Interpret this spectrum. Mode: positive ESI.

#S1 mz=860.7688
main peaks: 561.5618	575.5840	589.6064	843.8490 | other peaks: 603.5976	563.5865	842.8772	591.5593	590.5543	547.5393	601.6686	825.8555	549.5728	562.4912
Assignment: Ion formula C54H102NO6+; adduct and structure open. This scan alone may not settle the call. Observed at 70.0 min.

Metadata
Organism or sample type: Homo sapiens
Acquired on: LTQ Orbitrap Velos
This injection: treatment: mock infection; method: lipidomics, positive mode, LC-MS/MS, LTQ Orbitrap Velos; time: 36 h; material: primary human airway epithelial cells; extract: MPLEx chloroform/methanol, lipid phase
Dataset: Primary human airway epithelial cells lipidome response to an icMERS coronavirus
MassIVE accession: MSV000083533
